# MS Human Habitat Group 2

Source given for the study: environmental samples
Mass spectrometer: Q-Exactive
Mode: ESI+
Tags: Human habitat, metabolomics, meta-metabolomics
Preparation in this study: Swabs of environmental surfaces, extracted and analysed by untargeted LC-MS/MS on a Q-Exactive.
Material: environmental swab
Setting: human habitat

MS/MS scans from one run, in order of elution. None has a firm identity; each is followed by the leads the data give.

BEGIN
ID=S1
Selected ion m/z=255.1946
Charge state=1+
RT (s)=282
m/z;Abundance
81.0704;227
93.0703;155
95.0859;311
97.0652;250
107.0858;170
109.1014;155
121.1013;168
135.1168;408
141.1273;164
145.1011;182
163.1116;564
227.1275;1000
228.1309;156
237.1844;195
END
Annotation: The ion is C15H27O3+.
Assigned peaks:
  237.1844: C15H25O2+ loss of H2O
  141.1273: C9H17O+
  135.1168: C10H15+
  109.1014: C8H13+
  107.0858: C8H11+
  97.0652: C6H9O+
  95.0859: C7H11+
  93.0703: C7H9+
  81.0704: C6H9+

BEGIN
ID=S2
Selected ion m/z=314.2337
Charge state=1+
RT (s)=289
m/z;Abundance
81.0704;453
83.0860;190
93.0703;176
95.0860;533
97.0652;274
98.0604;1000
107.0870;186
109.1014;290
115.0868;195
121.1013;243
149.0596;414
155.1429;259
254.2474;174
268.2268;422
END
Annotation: Best ion formula, uncertain: C17H32NO4+.
Assigned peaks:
  268.2268: C16H30NO2+ loss of CH2O2
  155.1429: C10H19O+
  149.0596: C9H9O2+
  109.1014: C8H13+
  98.0604: C5H8NO+
  97.0652: C6H9O+
  95.0860: C7H11+
  93.0703: C7H9+
  83.0860: C6H11+
  81.0704: C6H9+

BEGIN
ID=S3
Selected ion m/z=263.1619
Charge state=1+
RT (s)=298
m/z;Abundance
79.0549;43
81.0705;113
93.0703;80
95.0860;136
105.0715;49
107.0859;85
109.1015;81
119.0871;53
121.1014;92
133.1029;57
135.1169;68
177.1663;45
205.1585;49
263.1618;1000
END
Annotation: Best ion formula, uncertain: C14H24NaO3+.
Assigned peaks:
  263.1618: precursor
  205.1585: C14H21O+ loss of H3NaO2
  135.1169: C10H15+
  109.1015: C8H13+
  107.0859: C8H11+
  95.0860: C7H11+
  93.0703: C7H9+
  81.0705: C6H9+
  79.0549: C6H7+

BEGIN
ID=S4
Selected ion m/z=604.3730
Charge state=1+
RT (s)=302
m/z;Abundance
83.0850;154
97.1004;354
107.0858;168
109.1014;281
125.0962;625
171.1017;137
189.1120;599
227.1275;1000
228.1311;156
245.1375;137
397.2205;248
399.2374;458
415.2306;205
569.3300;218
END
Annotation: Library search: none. No formula scored well. Small ions: 109.1014 C8H13+, 107.0858 C8H11+, 83.0850 C6H11+.

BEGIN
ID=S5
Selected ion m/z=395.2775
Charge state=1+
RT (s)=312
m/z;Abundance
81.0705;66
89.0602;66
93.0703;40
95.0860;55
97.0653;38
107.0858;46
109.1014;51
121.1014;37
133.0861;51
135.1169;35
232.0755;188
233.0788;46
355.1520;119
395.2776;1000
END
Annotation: Best ion formula, uncertain: C21H40NaO5+.
Assigned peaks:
  395.2776: precursor
  135.1169: C10H15+
  109.1014: C8H13+
  107.0858: C8H11+
  97.0653: C6H9O+
  95.0860: C7H11+
  93.0703: C7H9+
  81.0705: C6H9+

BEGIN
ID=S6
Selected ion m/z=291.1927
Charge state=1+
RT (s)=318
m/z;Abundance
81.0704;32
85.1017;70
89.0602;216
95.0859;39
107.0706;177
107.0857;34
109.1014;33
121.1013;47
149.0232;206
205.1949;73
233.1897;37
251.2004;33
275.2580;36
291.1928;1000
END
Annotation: Best ion formula, uncertain: C16H28NaO3+.
Assigned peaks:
  291.1928: precursor
  251.2004: C16H27O2+ loss of HNaO
  233.1897: C16H25O+ loss of H3NaO2
  205.1949: C15H25+ loss of CH3NaO3
  109.1014: C8H13+
  107.0857: C8H11+
  107.0706: C4H11O3+
  95.0859: C7H11+
  85.1017: C6H13+
  81.0704: C6H9+

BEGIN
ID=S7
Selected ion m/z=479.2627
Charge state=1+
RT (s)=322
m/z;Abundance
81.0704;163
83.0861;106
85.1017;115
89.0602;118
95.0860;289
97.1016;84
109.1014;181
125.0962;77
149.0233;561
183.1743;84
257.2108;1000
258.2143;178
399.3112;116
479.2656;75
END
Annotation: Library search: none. Ranked ion formulas (unconfirmed): C26H39O8+, score 0.69. Top candidate: [M+H]+ of C26H38O8. Assuming C26H39O8+: fragments: 257.2108 C15H29O3+, 183.1743 C12H23O+, 149.0233 C8H5O3+, 109.1014 C8H13+, 97.1016 C7H13+, 95.0860 C7H11+, 89.0602 C4H9O2+, 85.1017 C6H13+, 83.0861 C6H11+, 81.0704 C6H9+.

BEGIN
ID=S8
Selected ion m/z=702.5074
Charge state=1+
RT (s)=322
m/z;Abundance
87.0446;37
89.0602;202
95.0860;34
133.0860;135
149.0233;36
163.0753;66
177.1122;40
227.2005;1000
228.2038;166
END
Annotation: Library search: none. Ranked ion formulas (unconfirmed): C38H73NO8P+, score 0.58. Top candidate: [M+H]+ of C38H72NO8P. Assuming C38H73NO8P+: fragments: 227.2005 C14H27O2+, 163.0753 C10H11O2+.

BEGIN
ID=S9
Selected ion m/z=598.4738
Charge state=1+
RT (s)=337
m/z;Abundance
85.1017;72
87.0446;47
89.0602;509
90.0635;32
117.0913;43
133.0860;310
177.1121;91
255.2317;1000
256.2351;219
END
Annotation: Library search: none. No formula scored well. Small ions: 133.0860 C6H13O3+, 89.0602 C4H9O2+, 85.1017 C6H13+. Commonly read as 133.0860 (polyethylene glycol unit), 89.0602 (polyethylene glycol unit), though other structures fit.

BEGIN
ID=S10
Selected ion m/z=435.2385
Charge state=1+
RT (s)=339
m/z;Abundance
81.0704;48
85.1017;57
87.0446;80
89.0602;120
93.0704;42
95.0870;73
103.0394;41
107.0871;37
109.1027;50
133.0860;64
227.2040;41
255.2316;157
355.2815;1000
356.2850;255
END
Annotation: Likely formula C19H40O7S ([M+Na]+, ion C19H40NaO7S+).
Candidates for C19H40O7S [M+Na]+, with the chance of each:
  46% 2-[2-(2-tridecoxyethoxy)ethoxy]ethyl hydrogen sulfate, CCCCCCCCCCCCCOCCOCCOCCOS(=O)(=O)O
  54% other
Assigned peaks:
  355.2815: C19H40NaO4+ loss of SO3
  255.2316: C16H31O2+
  133.0860: C6H13O3+
  103.0394: C4H7O3+
  93.0704: C7H9+
  89.0602: C4H9O2+
  87.0446: C4H7O2+
  85.1017: C6H13+
  81.0704: C6H9+

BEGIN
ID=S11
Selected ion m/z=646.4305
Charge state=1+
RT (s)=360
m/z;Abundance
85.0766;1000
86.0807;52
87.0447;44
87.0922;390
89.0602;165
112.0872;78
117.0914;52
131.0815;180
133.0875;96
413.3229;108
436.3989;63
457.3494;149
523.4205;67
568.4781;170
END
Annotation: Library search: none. No formula scored well. Small ions: 131.0815 C5H11N2O2+, 117.0914 C6H13O2+, 112.0872 C5H10N3+, 89.0602 C4H9O2+, 87.0922 C4H11N2+, 85.0766 C4H9N2+. Commonly read as 89.0602 (polyethylene glycol unit), though other structures fit.

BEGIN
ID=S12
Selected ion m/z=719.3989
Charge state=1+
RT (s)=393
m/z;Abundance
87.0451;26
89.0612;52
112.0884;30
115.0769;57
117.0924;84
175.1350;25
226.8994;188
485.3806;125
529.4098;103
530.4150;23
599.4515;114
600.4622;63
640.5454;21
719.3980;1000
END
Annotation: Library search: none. No formula scored well.

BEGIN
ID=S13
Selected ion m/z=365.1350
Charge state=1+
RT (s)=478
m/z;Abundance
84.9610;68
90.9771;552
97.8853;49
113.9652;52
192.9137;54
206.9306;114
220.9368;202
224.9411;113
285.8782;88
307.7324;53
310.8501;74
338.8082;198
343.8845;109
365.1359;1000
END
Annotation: Best ion formula, uncertain: C20H22NaO5+. This ion alone may not settle the call. Much of the strong signal is not assigned to this ion.

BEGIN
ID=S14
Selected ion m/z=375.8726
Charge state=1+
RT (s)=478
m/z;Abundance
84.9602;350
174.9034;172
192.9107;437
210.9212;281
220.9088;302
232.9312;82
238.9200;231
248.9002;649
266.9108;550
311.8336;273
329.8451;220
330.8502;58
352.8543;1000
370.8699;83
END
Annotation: Likely inorganic or metal-containing ion.

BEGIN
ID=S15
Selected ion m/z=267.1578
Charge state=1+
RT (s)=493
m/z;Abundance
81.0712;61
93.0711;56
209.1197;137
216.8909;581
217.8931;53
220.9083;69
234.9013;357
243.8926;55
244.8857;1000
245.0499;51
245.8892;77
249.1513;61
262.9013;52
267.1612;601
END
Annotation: Best ion formula, uncertain: C15H23O4+. The call may need more than this one scan. Much of the strong signal is not assigned to this ion.

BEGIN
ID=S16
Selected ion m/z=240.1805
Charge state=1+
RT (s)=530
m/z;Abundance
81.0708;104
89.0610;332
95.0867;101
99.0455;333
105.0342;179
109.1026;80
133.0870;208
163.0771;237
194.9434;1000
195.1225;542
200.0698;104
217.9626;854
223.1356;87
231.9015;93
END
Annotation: Best ion formula, uncertain: C10H26NO5+. Much of the strong signal is not assigned to this ion.

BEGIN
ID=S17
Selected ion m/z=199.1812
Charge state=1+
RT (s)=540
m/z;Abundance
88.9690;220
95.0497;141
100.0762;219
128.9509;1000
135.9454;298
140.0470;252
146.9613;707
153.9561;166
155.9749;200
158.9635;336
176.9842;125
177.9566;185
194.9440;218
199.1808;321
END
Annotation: Best ion formula, uncertain: C11H23N2O+. The call may need more than this one scan. Much of the strong signal is not assigned to this ion.
